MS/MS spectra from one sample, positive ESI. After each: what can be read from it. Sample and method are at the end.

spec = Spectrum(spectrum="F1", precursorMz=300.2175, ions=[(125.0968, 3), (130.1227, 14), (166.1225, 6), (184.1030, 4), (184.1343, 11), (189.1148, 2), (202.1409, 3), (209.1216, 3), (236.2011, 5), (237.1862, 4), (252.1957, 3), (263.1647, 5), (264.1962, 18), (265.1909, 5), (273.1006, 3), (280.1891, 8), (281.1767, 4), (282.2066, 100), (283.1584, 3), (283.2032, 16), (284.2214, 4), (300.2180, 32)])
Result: Tentative composition C16H30NO4+. (p = 0.54). RT 4.3 min.
Annotated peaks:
- 130.1227 C7H16NO+
- 166.1225 C10H16NO+
- 184.1343 C10H18NO2+
- 236.2011 C15H26NO+ (loss of CH2O2 + H2O)
- 237.1862 C15H25O2+ (loss of CH5NO2)
- 264.1962 C16H26NO2+ (loss of 2 H2O)
- 282.2066 C16H28NO3+ (loss of H2O)
- 300.2180 C16H30NO4+ (precursor)

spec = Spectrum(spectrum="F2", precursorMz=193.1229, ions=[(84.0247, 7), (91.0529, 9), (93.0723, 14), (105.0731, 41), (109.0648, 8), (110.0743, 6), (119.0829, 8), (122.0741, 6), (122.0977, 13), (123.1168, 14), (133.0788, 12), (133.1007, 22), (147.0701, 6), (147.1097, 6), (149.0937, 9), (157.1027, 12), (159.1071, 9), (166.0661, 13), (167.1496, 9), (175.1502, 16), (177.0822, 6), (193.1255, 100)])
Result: Mass differences fit 2 H2O to 157.1027. By mass alone: 122.0977 C8H12N+. RT 4.3 min.

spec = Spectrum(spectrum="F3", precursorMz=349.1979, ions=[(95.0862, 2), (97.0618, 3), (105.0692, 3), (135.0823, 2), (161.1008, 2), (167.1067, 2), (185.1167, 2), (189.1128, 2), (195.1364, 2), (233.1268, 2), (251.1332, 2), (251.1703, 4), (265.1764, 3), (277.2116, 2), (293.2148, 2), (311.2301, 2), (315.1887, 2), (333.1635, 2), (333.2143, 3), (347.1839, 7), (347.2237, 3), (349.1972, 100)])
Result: Tentative composition C18H30NaO5+. Another ion of the same compound would help confirm this. RT 4.4 min.

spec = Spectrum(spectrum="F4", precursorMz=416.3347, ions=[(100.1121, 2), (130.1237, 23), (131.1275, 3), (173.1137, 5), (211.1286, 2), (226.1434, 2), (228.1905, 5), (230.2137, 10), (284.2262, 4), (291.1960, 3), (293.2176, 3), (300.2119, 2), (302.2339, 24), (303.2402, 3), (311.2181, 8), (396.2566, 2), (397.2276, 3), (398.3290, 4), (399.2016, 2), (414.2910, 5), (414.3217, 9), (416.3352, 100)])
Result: Tentative composition C23H46NO5+. This scan alone may not settle the call. (p = 0.68). RT 4.4 min.
Annotated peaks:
- 100.1121 C6H14N+
- 130.1237 C7H16NO+
- 226.1434 C12H20NO3+
- 230.2137 C13H28NO2+
- 302.2339 C16H32NO4+
- 398.3290 C23H44NO4+ (loss of H2O)
- 416.3352 C23H46NO5+ (precursor)

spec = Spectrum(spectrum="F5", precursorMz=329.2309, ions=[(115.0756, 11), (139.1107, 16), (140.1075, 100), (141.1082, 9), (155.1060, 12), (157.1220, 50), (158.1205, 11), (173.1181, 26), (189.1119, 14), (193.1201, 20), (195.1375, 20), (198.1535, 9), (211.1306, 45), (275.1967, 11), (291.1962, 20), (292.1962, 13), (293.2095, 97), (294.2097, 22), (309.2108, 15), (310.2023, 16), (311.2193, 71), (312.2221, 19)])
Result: Likely formula C18H32O5 ([M+H]+, ion C18H33O5+). (p = 0.81). RT 4.4 min.
Annotated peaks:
- 115.0756 C6H11O2+
- 139.1107 C9H15O+
- 155.1060 C9H15O2+
- 157.1220 C9H17O2+
- 173.1181 C9H17O3+
- 189.1119 C9H17O4+
- 195.1375 C12H19O2+
- 293.2095 C18H29O3+ (loss of 2 H2O)
- 311.2193 C18H31O4+ (loss of H2O)

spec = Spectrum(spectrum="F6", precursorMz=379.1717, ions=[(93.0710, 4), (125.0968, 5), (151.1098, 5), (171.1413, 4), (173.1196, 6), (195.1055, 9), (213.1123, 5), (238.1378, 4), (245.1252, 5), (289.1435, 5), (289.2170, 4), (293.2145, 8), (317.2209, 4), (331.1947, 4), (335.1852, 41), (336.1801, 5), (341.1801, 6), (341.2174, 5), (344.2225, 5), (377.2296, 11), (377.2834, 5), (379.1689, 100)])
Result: Mass differences fit CO2 to 335.1852. By mass alone: 93.0710 C7H9+. RT 4.4 min.

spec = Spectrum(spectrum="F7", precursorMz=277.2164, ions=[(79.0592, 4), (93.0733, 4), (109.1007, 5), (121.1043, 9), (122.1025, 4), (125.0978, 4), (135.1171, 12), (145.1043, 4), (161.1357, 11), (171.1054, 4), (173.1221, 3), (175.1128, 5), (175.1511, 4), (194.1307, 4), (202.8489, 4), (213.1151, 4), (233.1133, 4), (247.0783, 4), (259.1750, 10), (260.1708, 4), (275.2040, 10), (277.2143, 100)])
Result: Tentative composition C18H29O2+. RT 4.4 min.

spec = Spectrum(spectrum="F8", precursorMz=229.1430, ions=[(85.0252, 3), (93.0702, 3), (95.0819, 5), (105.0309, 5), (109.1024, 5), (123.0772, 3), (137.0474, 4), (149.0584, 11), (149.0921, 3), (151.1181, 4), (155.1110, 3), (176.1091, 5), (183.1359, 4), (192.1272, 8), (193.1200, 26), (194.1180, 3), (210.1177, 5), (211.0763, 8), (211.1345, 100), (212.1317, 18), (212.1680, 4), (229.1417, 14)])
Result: Likely formula C12H20O4 ([M+H]+, ion C12H21O4+). (p = 0.73). RT 4.4 min.
Annotated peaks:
- 109.1024 C8H13+
- 149.0584 C9H9O2+ (loss of C3H12O2)
- 211.1345 C12H19O3+ (loss of H2O)
- 229.1417 C12H21O4+ (precursor)

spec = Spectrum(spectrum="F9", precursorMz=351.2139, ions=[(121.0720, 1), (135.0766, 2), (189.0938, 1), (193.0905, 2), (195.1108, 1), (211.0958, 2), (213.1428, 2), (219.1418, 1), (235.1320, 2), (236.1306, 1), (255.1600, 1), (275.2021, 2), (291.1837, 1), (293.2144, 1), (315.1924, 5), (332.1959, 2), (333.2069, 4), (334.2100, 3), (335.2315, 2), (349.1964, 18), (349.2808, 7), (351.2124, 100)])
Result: Mass differences fit H2O to 333.2069, 2 H2O to 315.1924. RT 4.5 min.

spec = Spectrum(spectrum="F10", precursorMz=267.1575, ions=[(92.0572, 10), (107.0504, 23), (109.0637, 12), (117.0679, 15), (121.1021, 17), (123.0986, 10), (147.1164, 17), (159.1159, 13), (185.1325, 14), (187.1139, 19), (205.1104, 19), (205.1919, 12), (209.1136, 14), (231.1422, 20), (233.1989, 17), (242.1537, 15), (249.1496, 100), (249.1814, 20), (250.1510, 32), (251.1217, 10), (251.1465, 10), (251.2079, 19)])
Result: Mass differences fit H2O to 249.1496, C6H10O4 to 121.1021. By mass alone: 121.1021 C9H13+. RT 4.5 min.

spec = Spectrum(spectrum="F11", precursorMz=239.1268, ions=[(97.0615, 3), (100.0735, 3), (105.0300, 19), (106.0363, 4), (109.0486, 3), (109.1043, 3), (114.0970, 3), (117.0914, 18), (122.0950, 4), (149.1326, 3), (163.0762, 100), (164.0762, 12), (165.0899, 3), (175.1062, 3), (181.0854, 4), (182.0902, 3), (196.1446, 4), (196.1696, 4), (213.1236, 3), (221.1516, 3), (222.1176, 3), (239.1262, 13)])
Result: Likely formula C13H18O4 ([M+H]+, ion C13H19O4+). This scan alone may not settle the call. (p = 0.93). RT 4.5 min.
Annotated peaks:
- 117.0914 C6H13O2+
- 163.0762 C10H11O2+ (loss of C3H8O2)
- 239.1262 C13H19O4+ (precursor)
Chance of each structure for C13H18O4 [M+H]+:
- 1-(2-hydroxypropoxy)propan-2-yl benzoate, CC(O)COCC(C)OC(=O)c1ccccc1 (17%)
- 1-(1-hydroxypropan-2-yloxy)propan-2-yl benzoate, CC(CO)OCC(C)OC(=O)c1ccccc1 (8%)
- 2-(2-hydroxypropoxy)propyl benzoate, CC(O)COC(C)COC(=O)c1ccccc1 (8%)
- 3-(3-hydroxypropoxy)propyl benzoate, O=C(OCCCOCCCO)c1ccccc1 (5%)
- 2-(1-hydroxypropan-2-yloxy)propyl benzoate, CC(CO)OC(C)COC(=O)c1ccccc1 (4%)
- not listed (58%)

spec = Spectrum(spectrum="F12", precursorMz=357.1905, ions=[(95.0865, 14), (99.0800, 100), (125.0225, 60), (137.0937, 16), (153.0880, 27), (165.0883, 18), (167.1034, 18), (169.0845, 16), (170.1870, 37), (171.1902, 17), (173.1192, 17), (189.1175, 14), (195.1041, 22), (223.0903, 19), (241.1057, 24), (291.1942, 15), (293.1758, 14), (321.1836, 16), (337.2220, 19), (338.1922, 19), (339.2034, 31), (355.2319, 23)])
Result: Mass differences fit CH2O2 + H2O to 293.1758. By mass alone: 95.0865 C7H11+. RT 4.5 min.

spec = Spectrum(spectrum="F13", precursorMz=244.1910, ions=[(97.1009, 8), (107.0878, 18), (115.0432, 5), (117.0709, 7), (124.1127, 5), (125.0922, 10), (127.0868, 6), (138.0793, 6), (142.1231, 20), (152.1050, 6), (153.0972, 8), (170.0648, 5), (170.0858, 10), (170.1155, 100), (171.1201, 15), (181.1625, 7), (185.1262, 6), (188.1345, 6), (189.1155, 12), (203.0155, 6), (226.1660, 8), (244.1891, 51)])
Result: Tentative composition C13H26NO3+. This scan alone may not settle the call. Much of the strong signal is not assigned to this ion. RT 4.5 min.

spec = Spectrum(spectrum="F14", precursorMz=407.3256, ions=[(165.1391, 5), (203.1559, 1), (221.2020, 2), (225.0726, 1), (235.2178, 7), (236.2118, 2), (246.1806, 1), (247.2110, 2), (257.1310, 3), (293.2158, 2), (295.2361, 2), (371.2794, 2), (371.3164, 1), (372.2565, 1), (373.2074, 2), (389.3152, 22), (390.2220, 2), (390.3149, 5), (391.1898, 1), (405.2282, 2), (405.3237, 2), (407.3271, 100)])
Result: Mass differences fit H2O to 389.3152. Candidate ion formulas, none certain: C24H43N2O3+, score 0.86. Top candidate: [M+H]+ of C24H42N2O3. Assuming C24H43N2O3+: main product ions: 389.3152 C24H41N2O2+, 295.2361 C17H31N2O2+, 235.2178 C15H27N2+, 221.2020 C14H25N2+, 203.1559 C13H19N2+, 165.1391 C10H17N2+. RT 4.5 min.

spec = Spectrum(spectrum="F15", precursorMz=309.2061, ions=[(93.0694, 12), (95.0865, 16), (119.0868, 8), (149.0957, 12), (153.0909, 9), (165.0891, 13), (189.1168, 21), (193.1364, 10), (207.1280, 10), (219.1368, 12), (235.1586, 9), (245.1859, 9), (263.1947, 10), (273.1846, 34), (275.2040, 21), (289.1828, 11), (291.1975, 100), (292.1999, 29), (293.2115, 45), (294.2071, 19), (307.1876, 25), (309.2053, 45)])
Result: Tentative composition C18H29O4+. RT 4.6 min.

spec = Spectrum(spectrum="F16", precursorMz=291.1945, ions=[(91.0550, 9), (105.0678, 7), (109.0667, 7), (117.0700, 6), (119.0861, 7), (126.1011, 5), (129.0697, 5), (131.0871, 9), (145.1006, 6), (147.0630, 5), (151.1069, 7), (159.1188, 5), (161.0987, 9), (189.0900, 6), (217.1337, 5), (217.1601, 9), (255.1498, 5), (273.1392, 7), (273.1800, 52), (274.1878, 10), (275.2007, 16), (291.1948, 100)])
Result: The ion is C18H27O3+. RT 4.6 min.

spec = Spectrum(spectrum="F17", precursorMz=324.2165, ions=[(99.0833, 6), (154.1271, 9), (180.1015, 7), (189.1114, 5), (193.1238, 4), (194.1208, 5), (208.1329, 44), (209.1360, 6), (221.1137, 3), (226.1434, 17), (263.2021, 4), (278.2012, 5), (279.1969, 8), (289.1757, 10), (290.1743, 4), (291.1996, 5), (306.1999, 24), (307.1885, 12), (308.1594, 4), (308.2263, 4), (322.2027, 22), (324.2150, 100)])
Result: Tentative composition C18H30NO4+. RT 4.6 min.

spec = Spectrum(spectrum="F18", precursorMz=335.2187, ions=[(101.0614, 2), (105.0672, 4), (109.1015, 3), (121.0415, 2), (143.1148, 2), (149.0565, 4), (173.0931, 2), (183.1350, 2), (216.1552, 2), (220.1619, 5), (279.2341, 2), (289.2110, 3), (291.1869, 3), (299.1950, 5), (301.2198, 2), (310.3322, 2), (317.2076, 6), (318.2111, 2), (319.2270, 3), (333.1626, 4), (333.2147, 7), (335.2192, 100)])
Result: Tentative composition C18H32NaO4+. Another ion of the same compound would help confirm this. RT 4.6 min.

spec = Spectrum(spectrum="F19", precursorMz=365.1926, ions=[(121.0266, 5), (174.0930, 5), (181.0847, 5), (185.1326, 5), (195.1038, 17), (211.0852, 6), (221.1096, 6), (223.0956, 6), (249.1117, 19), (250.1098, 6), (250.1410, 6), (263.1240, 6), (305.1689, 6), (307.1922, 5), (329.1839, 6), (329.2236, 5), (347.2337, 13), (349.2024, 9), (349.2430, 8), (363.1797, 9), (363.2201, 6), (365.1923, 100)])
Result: Tentative composition C20H29O6+. Another ion of the same compound would help confirm this. RT 4.6 min.

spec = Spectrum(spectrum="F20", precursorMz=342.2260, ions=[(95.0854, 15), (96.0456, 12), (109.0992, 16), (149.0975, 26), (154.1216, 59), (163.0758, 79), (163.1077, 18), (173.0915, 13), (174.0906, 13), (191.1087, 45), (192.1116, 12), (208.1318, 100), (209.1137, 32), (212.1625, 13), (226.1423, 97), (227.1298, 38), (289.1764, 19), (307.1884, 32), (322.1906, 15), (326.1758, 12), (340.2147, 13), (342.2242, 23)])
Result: Tentative composition C18H32NO5+. (p = 0.54). RT 4.7 min.
Annotated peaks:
- 95.0854 C7H11+
- 96.0456 C5H6NO+
- 149.0975 C10H13O+
- 154.1216 C9H16NO+
- 163.0758 C10H11O2+
- 174.0906 C11H12NO+
- 208.1318 C12H18NO2+
- 212.1625 C12H22NO2+
- 226.1423 C12H20NO3+
- 227.1298 C12H19O4+
- 307.1884 C18H27O4+ (loss of H2O + NH3)
- 342.2242 C18H32NO5+ (precursor)

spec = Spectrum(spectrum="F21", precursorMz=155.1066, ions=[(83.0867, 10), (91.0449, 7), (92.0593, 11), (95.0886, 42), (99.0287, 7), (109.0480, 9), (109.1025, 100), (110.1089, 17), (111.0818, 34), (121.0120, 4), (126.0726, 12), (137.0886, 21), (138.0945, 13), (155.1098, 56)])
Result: Mass differences fit CH2O2 to 109.1025. By mass alone: 109.1025 C8H13+, 83.0867 C6H11+. RT 4.7 min.

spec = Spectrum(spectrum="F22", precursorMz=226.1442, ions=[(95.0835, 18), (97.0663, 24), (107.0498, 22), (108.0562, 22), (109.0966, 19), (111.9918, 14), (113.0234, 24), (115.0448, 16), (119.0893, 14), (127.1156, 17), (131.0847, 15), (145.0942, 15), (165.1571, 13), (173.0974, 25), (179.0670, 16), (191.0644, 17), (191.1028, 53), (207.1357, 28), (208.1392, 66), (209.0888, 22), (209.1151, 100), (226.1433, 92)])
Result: Tentative composition C12H20NO3+. Much of the strong signal is not assigned to this ion. RT 4.7 min.

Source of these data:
Source: Homo sapiens
Instrument: maXis
Sample: material: skin swab; treatment: decomposition of donor body outdoors; clinical group: deceased; extract: 80% methanol; method: reverse phase C18, positive ESI, maXis II
Study: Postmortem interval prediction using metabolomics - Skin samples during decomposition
